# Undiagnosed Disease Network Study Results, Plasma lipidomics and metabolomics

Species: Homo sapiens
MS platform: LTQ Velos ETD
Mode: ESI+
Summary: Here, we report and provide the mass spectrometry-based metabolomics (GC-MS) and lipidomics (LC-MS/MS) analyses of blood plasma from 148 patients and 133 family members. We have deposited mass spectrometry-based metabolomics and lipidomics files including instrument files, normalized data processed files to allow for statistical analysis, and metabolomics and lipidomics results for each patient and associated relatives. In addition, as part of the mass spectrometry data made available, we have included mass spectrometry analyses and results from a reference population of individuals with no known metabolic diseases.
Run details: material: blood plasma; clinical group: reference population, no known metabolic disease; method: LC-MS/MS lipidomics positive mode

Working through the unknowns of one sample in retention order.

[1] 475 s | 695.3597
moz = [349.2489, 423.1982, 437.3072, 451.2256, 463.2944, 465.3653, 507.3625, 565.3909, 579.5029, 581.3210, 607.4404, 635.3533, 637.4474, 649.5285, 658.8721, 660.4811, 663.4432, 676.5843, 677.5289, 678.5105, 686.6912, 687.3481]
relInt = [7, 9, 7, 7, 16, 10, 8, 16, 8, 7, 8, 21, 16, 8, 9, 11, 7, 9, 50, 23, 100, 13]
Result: Tentative composition C35H57N2O8P2+. This ion alone may not settle the call.

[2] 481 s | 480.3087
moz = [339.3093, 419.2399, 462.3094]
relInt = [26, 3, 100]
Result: Composition C23H47NO7P+; not identified further. A better scan would help confirm this. Some main peaks are unassigned, so the spectrum may be mixed.

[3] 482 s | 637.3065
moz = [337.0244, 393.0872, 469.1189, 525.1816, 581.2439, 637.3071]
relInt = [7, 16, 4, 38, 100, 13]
label = ["C11H15O8P2+", "C15H23O8P2+", "C21H27O8P2+", "C25H35O8P2+", "C29H43O8P2+ loss of C4H8", "C33H51O8P2+ (precursor)"]
Result: Tentative composition C33H51O8P2+. This ion alone may not settle the call. Confidence 0.66.

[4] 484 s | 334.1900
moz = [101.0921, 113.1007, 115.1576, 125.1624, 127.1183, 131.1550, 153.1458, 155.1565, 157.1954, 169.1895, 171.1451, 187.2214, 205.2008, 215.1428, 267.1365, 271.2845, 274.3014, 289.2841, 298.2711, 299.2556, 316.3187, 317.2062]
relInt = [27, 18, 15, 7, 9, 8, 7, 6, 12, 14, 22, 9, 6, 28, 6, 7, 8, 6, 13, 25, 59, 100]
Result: Fragments with one fitting formula: 157.1954 C11H25+, 131.1550 C7H19N2+.

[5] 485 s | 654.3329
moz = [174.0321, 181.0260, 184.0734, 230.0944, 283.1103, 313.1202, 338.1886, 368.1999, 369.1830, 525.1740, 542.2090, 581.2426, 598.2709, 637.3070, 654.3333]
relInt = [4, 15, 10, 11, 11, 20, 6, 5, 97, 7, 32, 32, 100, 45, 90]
label = ["", "C5H10O5P+", "C5H15NO4P+", "C10H17NO3P+", "C14H20O4P+", "C15H22O5P+", "C18H29NO3P+", "C19H31NO4P+", "C19H30O5P+", "", "C25H38NO8P2+", "C29H43O8P2+ loss of C4H11N", "C29H46NO8P2+ loss of C4H8", "C33H51O8P2+ loss of NH3", "C33H54NO8P2+ (precursor)"]
Result: Tentative composition C33H54NO8P2+. A better scan would help confirm this. Confidence 0.79.

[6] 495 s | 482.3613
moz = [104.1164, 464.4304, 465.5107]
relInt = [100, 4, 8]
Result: Composition C24H53NO6P+; not identified further. A better scan would help confirm this. Some main peaks are unassigned, so the spectrum may be mixed.

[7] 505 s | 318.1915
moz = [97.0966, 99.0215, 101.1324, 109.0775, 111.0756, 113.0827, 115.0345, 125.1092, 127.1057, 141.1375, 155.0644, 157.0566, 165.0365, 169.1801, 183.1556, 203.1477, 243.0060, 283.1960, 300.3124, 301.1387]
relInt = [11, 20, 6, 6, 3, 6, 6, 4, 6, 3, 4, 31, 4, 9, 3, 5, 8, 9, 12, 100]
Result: Tentative composition C15H28NO6+. A better scan would help confirm this. Some main peaks are unassigned, so the spectrum may be mixed.

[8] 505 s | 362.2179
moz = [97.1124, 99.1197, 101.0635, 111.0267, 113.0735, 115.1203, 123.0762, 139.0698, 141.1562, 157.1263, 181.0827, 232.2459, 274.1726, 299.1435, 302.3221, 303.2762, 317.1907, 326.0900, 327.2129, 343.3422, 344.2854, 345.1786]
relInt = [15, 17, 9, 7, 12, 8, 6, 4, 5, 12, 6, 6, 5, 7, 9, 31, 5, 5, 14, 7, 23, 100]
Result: Composition C17H32NO7+; not identified further. A better scan would help confirm this.
